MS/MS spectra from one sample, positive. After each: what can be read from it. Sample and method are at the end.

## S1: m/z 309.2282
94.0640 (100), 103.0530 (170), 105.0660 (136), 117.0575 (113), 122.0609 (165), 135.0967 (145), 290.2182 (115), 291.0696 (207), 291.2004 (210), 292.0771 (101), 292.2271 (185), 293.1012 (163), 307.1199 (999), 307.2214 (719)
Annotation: Small ions: 103.0530 C8H7+, 94.0640 C6H8N+. tR 11.0 min.

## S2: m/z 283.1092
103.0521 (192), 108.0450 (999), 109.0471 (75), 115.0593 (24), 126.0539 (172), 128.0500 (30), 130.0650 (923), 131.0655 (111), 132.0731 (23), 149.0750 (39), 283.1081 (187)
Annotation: Small ions: 130.0650 C9H8N+. Tentative formulas, best first: C13H16FN2O4+ (65% of fragment height). tR 11.2 min.

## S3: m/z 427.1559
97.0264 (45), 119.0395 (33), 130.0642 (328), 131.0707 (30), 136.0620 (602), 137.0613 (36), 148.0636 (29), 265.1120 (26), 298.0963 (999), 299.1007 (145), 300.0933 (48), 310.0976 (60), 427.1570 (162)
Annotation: Small ions: 130.0642 C9H8N+. tR 11.5 min.

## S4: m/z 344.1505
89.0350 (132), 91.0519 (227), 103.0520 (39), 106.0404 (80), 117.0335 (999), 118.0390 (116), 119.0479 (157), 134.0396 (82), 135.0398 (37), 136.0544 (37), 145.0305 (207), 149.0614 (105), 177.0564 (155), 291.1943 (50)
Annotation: Likely formula C19H21NO5 ([M+H]+, ion C19H22NO5+). This scan alone may not settle the call. tR 11.5 min.
Possible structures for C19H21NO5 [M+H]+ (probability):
  0.17 COc1cc(C=CC(=O)NCC(OC)c2ccc(O)cc2)ccc1O
  0.07 n-feruloyl-3-methoxytyramine, COc1cc(C=CC(=O)NCCc2ccc(O)c(OC)c2)ccc1O
  0.05 COc1cc(C=CC(=O)NCCc2ccc(O)c(CO)c2)ccc1O
  0.05 COc1ccc(C(O)CNC(=O)C=Cc2ccc(O)c(OC)c2)cc1 (in silico)
  0.66 something else
Peak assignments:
  m/z 177.0564 C13H7N+•
  m/z 119.0479 C8H7O+
  m/z 117.0335 C8H5O+

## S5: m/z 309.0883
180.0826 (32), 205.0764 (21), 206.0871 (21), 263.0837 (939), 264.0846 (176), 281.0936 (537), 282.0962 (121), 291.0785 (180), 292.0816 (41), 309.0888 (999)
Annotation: Tentative formulas, best first: C16H18ClO4+ (56% of fragment height). tR 12.0 min.

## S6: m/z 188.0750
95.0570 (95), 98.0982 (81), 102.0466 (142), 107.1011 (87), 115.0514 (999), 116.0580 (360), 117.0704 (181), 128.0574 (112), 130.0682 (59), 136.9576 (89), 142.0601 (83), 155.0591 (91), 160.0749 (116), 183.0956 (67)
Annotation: Small ions: 142.0601 C5H8N3O2+. tR 12.6 min.

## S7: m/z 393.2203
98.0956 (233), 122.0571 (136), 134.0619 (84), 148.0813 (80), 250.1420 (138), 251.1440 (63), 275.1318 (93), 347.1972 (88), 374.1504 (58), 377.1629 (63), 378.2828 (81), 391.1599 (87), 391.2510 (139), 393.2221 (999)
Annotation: Small ions: 98.0956 C6H12N+. tR 12.7 min.

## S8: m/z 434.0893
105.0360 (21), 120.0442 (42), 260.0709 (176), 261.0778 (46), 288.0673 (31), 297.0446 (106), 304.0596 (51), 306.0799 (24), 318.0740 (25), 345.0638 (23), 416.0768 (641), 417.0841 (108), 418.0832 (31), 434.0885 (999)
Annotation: Neutral losses: H2O to 416.0768. Tentative formulas, best first: C18H21NNaO8S+ (96% of fragment height). The first would be C18H21NO8S as [M+Na]+. Assuming C18H21NNaO8S+: peaks explained: 416.0768 C18H19NNaO7S+, 304.0596 C13H15NNaO4S+, 261.0778 C11H17O5S+, 120.0442 C7H6NO+. tR 12.8 min.

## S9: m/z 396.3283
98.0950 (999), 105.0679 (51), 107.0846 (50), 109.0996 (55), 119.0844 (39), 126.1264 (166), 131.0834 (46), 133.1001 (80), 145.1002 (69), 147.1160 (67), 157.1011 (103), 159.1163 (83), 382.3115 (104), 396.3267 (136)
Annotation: Likely formula C27H41NO ([M+H]+, ion C27H42NO+). tR 12.9 min.
Peak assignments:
  m/z 396.3267 precursor
  m/z 159.1163 C12H15+
  m/z 157.1011 C12H13+
  m/z 147.1160 C11H15+
  m/z 145.1002 C11H13+
  m/z 133.1001 C10H13+
  m/z 126.1264 C8H16N+
  m/z 109.0996 C8H13+
  m/z 107.0846 C8H11+
  m/z 98.0950 C6H12N+

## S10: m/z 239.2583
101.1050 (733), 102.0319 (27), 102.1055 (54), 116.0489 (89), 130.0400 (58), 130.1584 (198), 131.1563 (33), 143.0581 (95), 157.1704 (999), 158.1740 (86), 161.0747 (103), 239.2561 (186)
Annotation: Unknown. tR 13.5 min.

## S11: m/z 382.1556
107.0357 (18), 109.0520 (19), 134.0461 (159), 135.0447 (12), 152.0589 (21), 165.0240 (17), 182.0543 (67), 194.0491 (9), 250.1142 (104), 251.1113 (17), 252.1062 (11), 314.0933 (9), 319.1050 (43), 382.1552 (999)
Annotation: Likely CSc1nc(NCC=C(C)C)c2ncn(C3OC(CO)C(O)C3O)c2n1 (C16H23N5O4S, [M+H]+). tR 13.7 min.
Possible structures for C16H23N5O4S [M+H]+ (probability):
  0.73 CSc1nc(NCC=C(C)C)c2ncn(C3OC(CO)C(O)C3O)c2n1
  0.27 something else
Peak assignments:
  m/z 382.1552 precursor
  m/z 251.1113 C11H15N4O3+ (C5H9NOS lost)
  m/z 194.0491 C7H8N5S+ (C9H16O4 lost)
  m/z 182.0543 C7H8N3O3+
  m/z 165.0240 C8H7NOS+•
  m/z 134.0461 C5H4N5+
  m/z 109.0520 C6H7NO+•

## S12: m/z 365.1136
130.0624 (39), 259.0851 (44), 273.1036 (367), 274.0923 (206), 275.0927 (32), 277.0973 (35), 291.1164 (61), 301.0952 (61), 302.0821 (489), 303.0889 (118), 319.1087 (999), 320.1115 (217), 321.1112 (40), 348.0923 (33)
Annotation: Tentative formulas, best first: C17H18FN2O6+ (90% of fragment height). The first would be C17H17FN2O6 as [M+H]+. Assuming C17H18FN2O6+: fragment formulas: 319.1087 C16H16FN2O4+, 302.0821 C16H13FNO4+, 301.0952 C16H14FN2O3+, 273.1036 C15H14FN2O2+, 259.0851 C14H12FN2O2+. tR 13.7 min.

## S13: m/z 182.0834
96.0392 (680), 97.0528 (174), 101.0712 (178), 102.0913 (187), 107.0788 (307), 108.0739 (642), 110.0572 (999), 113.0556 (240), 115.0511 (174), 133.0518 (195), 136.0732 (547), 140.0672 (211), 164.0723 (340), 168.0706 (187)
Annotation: Neutral losses: H2O to 164.0723. Small ions: 102.0913 C5H12NO+. tR 13.8 min.

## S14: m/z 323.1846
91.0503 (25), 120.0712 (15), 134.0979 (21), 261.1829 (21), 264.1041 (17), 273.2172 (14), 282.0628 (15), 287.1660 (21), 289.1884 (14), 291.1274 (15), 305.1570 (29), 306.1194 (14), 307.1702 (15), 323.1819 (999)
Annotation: Unknown. tR 14.0 min.

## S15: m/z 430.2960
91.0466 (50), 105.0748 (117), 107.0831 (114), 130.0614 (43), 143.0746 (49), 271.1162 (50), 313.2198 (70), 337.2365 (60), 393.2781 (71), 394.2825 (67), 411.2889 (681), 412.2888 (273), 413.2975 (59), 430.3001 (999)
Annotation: Best ion formula, uncertain: C26H40NO4+. tR 14.4 min.

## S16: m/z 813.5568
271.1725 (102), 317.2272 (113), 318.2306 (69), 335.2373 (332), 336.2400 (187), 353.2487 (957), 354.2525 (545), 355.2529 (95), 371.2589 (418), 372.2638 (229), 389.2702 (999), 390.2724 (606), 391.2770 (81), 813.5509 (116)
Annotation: The ion is C48H77O10+. tR 15.0 min.

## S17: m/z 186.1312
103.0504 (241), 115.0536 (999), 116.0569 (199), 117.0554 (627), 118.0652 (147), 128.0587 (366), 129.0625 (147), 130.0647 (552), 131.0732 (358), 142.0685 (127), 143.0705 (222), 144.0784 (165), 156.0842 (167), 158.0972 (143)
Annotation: No annotation. tR 15.5 min.

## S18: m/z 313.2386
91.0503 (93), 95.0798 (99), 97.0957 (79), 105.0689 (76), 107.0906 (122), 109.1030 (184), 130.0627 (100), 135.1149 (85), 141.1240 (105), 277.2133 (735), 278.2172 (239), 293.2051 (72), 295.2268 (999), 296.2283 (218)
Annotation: Likely formula C18H32O4 ([M+H]+, ion C18H33O4+). tR 15.9 min.
Peak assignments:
  m/z 295.2268 C18H31O3+ (H2O lost)
  m/z 277.2133 C18H29O2+ (2 H2O lost)
  m/z 105.0689 C8H9+

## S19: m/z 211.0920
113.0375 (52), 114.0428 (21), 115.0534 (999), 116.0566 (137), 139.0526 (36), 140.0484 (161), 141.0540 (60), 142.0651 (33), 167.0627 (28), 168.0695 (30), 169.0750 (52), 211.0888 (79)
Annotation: Unknown. tR 16.2 min.

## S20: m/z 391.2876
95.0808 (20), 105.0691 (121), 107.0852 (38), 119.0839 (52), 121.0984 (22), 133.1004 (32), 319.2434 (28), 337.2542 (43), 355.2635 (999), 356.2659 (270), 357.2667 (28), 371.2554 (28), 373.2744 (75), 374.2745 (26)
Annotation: [M+H-H2O]+ of C24H40O5; probably cholic acid, CC(CCC(=O)O)C1CCC2C3C(O)CC4CC(O)CCC4(C)C3CC(O)C12C or a near isomer. Class: Steroids and steroid derivatives. tR 16.5 min.
Possible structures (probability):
  0.30 Apocholic acid, CC(CCC(=O)O)C1CCC2=C3CCC4CC(O)CCC4(C)C3CC(O)C21C as [M+H]+
  0.17 cholic acid, CC(CCC(=O)O)C1CCC2C3C(O)CC4CC(O)CCC4(C)C3CC(O)C12C as [M+H-H2O]+
  0.08 3a,7k-chenodeoxy-cholic-acid, CC(CCC(=O)O)C1CCC2C3C(=O)CC4CC(O)CCC4(C)C3CCC12C as [M+H]+
  0.06 3beta-Hydroxy-11-oxo-5beta-cholan-24-oic Acid, CC(CCC(=O)O)C1CCC2C3CCC4CC(O)CCC4(C)C3C(=O)CC12C as [M+H]+
  0.39 something else
Peak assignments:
  m/z 373.2744 C24H37O3+ (H2O lost)
  m/z 355.2635 C24H35O2+ (2 H2O lost)
  m/z 119.0839 C9H11+
  m/z 105.0691 C8H9+

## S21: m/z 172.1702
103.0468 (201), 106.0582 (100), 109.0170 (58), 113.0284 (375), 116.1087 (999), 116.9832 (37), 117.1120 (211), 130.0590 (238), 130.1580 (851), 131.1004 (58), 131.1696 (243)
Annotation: The ion is C10H22NO+. This scan alone may not settle the call. Much of the strong signal is not assigned to this ion. tR 16.8 min.

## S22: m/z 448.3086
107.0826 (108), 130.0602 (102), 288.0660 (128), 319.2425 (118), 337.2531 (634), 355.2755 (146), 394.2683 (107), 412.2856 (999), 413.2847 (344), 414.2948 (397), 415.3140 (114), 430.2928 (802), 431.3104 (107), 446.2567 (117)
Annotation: The ion is C26H42NO5+. This scan alone may not settle the call. tR 17.2 min.

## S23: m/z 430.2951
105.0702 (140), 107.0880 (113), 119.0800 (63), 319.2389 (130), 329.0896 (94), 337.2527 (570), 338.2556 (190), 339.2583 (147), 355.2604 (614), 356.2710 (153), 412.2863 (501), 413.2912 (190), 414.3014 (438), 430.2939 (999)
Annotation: Best ion formula, uncertain: C26H40NO4+. This ion alone may not settle the call. tR 17.4 min.
Peak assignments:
  m/z 430.2939 precursor
  m/z 356.2710 C24H36O2+•
  m/z 355.2604 C24H35O2+ (C2H5NO2 lost)
  m/z 337.2527 C24H33O+ (C2H7NO3 lost)
  m/z 319.2389 C24H31+ (C2H9NO4 lost)
  m/z 105.0702 C8H9+

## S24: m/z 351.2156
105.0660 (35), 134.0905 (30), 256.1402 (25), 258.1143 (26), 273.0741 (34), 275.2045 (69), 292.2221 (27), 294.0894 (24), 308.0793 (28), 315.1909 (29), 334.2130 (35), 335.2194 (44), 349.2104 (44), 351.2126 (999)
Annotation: Neutral losses: 2 H2O to 315.1909. tR 17.6 min.

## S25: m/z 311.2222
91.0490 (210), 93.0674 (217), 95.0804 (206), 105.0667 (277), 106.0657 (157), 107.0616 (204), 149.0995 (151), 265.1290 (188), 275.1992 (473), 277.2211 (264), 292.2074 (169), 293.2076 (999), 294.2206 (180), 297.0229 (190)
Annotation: Likely formula C18H30O4 ([M+H]+, ion C18H31O4+). Much of the strong signal is not assigned to this ion. tR 17.8 min.

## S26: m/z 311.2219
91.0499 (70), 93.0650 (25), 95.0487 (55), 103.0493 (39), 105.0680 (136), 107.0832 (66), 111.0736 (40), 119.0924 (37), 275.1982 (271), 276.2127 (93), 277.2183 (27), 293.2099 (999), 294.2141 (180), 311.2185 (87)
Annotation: Likely formula C18H30O4 ([M+H]+, ion C18H31O4+). tR 17.9 min.
Peak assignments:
  m/z 311.2185 precursor
  m/z 293.2099 C18H29O3+ (H2O lost)
  m/z 275.1982 C18H27O2+ (2 H2O lost)
  m/z 95.0487 C6H7O+

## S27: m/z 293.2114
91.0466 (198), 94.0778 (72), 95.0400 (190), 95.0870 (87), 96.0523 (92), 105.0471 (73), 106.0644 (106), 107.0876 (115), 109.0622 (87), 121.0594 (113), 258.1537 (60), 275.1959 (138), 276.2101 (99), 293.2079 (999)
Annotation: Best ion formula, uncertain: C18H29O3+. May be an in-source fragment. tR 17.9 min.

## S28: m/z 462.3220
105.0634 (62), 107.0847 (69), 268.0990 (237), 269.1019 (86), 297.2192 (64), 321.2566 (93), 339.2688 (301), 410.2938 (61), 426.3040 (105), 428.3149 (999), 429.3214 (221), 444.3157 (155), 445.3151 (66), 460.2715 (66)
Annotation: Best ion formula, uncertain: C27H44NO5+. tR 18.2 min.

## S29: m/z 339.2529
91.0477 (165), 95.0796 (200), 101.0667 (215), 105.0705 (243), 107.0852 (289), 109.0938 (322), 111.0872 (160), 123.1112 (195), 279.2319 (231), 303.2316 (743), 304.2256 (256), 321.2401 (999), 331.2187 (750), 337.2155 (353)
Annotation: Best ion formula, uncertain: C20H35O4+. Much of the strong signal is not assigned to this ion. tR 18.5 min.

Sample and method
Source: Bacteria (unidentified marine isolate)
Instrument: micrOTOF-Q II
Preparation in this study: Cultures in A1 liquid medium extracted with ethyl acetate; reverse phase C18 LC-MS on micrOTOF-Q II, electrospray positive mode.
Sample: setting: cnidarian-associated; insecticidal activity class: C; material: bacterial culture extract; medium: A1 liquid medium; extract: ethyl acetate; method: C18 reverse phase, ESI positive, micrOTOF-Q II
Project: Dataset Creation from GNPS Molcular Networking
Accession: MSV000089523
